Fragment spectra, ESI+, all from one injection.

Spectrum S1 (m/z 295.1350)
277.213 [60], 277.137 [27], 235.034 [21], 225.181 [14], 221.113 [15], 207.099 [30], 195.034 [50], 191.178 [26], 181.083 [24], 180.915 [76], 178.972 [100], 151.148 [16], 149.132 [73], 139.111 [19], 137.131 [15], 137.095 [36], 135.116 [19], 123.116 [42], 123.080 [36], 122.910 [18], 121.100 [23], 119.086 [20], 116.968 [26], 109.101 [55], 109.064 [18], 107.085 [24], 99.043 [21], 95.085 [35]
Fragments with one fitting formula: 151.148 C11H19+, 149.132 C11H17+, 139.111 C9H15O+, 135.116 C10H15+, 123.116 C9H15+, 123.080 C8H11O+, 121.100 C9H13+, 119.086 C9H11+, 109.101 C8H13+, 107.085 C8H11+, 95.085 C7H11+. Eluted at 81.5 min.

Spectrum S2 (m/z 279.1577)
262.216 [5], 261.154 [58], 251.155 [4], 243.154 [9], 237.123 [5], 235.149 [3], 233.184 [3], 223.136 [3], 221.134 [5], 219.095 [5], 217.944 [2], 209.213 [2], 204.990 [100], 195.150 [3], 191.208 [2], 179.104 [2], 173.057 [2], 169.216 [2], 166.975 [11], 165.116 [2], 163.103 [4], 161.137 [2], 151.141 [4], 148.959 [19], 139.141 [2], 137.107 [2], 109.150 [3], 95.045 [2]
Ion formula C16H23O4+; adduct and structure open. A better scan would help confirm this. Some main peaks are unassigned, so the spectrum may be mixed. Eluted at 80.9 min.

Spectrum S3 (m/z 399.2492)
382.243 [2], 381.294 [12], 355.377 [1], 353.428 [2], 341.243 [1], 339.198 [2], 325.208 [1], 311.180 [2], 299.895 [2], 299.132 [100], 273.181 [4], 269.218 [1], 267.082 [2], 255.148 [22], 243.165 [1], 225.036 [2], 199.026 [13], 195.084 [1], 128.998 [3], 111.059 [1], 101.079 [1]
Ion formula C18H40O7P+; adduct and structure open. A better scan would help confirm this. Some main peaks are unassigned, so the spectrum may be mixed. Eluted at 81.7 min.

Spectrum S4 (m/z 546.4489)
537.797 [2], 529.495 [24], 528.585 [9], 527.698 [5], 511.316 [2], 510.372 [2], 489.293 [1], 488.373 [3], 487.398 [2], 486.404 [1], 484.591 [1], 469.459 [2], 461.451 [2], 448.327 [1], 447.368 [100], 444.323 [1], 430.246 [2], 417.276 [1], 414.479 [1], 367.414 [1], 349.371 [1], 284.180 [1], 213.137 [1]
Ion formula probably C34H60NO4+. A better scan would help confirm this. (p = 0.75). Eluted at 81.1 min.
Peaks:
447.368 = C28H49NO3+•

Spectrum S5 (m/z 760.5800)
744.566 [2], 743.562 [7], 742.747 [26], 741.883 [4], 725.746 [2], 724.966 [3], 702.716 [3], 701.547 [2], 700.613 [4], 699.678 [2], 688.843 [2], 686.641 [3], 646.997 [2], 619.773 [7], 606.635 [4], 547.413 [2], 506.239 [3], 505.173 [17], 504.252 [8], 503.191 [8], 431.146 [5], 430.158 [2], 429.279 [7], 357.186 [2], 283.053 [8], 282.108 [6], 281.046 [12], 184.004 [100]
Ion formula probably C42H83NO8P+. A better scan would help confirm this. Eluted at 81.0 min.

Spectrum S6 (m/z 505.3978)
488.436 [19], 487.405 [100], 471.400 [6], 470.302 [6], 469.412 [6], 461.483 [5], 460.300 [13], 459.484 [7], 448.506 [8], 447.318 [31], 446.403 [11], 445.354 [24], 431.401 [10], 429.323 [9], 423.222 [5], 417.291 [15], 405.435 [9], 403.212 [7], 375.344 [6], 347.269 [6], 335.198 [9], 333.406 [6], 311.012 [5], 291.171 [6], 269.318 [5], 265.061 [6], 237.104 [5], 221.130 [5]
Ion formula probably C30H53N2O4+. A better scan would help confirm this. Eluted at 81.6 min.

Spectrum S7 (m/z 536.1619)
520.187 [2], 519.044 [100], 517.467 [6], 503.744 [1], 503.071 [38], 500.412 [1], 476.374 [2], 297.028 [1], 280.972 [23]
Likely siloxane background ion. A better scan would help confirm this. (p = 0.93). Eluted at 80.9 min.

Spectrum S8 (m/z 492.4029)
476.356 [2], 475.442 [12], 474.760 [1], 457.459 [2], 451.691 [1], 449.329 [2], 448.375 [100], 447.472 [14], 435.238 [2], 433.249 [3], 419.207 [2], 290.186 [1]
Ranked ion formulas (unconfirmed): C30H54NO4+, score 0.26. Eluted at 81.8 min.

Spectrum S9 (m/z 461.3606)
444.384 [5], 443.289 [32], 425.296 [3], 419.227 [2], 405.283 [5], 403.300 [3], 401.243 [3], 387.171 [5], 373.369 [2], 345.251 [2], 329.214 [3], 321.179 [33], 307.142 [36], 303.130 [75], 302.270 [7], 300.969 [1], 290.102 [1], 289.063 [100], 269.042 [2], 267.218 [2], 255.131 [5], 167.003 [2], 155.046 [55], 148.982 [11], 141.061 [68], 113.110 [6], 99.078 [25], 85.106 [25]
Ion formula C29H49O4+; adduct and structure open. A better scan would help confirm this. Some main peaks are unassigned, so the spectrum may be mixed. Eluted at 81.1 min.

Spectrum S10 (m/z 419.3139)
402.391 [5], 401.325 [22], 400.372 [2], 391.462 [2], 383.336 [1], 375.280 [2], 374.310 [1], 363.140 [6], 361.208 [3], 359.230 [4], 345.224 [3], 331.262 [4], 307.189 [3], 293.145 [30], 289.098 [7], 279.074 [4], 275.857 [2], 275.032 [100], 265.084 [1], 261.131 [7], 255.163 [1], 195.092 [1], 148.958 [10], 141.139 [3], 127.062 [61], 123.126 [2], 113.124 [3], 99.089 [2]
Ion formula probably C26H43O4+. A better scan would help confirm this. Some main peaks are unassigned, so the spectrum may be mixed. Eluted at 81.5 min.

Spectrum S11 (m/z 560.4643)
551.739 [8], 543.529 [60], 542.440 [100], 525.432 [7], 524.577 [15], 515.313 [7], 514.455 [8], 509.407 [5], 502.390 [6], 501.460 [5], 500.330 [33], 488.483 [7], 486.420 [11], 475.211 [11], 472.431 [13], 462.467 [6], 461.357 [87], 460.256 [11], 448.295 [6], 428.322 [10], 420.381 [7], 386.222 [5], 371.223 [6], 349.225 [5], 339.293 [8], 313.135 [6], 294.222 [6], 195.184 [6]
Ion formula probably C35H62NO4+. A better scan would help confirm this. Some main peaks are unassigned, so the spectrum may be mixed. Eluted at 81.7 min.

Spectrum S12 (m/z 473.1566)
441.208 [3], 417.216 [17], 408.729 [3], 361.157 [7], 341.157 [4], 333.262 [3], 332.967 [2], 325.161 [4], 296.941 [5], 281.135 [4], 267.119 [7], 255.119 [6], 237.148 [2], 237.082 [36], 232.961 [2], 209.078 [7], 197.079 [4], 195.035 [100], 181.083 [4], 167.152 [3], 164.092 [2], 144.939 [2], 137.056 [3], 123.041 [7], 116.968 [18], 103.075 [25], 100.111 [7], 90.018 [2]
Fragments with one fitting formula: 103.075 C5H11O2+, 100.111 C6H14N+. Eluted at 81.5 min.

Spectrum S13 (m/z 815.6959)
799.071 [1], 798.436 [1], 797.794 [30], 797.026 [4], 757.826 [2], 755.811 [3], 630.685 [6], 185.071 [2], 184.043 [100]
Likely the lipid SM 42:1;O2 (C47H95N2O6P, [M+H]+). (p = 0.81). Eluted at 81.6 min.

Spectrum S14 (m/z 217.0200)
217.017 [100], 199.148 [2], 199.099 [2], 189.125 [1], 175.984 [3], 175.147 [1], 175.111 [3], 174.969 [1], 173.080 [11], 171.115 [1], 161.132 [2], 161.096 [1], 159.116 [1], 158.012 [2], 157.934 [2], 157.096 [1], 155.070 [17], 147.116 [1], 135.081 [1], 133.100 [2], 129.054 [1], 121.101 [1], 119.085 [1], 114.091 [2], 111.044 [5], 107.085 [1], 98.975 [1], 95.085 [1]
No annotation. Eluted at 81.0 min.

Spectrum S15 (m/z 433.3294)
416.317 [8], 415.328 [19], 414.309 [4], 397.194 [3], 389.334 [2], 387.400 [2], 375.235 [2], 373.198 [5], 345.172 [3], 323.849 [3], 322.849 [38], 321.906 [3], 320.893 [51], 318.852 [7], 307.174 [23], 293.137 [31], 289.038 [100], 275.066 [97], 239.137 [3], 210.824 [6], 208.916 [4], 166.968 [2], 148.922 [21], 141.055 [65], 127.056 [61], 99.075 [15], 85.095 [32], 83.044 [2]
Ion formula probably C27H45O4+. This ion alone may not settle the call. Some main peaks are unassigned, so the spectrum may be mixed. Eluted at 81.2 min.

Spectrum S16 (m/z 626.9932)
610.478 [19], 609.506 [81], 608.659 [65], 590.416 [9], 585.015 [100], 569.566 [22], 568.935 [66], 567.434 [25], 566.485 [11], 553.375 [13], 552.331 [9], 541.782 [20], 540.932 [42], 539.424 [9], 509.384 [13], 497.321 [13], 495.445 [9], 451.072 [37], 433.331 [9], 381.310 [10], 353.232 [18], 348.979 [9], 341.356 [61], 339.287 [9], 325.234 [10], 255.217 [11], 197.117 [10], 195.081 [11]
Likely inorganic or metal-containing ion. A better scan would help confirm this. (p = 0.78). Eluted at 81.3 min.

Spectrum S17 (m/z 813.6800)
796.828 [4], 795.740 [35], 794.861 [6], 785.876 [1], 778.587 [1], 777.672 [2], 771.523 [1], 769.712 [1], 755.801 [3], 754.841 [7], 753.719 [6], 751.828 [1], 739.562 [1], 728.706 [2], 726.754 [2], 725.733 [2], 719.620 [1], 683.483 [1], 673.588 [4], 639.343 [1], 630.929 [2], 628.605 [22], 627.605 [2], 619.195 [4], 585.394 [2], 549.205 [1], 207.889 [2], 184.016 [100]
Ion formula probably C47H94N2O6P+. (p = 0.54). Eluted at 81.2 min.
Peaks:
184.016 = C7H7NO3P+
673.588 = C40H82O5P+

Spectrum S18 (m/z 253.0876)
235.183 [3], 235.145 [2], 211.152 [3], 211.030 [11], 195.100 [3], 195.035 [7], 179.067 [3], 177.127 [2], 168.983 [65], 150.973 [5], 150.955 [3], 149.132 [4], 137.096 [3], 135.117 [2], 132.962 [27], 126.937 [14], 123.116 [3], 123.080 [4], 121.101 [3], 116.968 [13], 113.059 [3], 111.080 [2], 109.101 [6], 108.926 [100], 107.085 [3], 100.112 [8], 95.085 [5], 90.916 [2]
Fragments with one fitting formula: 109.101 C8H13+, 95.085 C7H11+. Eluted at 80.8 min.

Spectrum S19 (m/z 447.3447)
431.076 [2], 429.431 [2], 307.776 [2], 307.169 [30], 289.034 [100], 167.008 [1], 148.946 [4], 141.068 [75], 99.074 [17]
Ion formula probably C28H47O4+. A better scan would help confirm this. Some main peaks are unassigned, so the spectrum may be mixed. Eluted at 81.6 min.

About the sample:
Sample origin: Mus musculus
MS platform: LTQ Orbitrap Velos
Sample: material: lung; time: 4 days; method: lipidomics LC-MS/MS positive mode, LTQ Orbitrap Velos
Dataset: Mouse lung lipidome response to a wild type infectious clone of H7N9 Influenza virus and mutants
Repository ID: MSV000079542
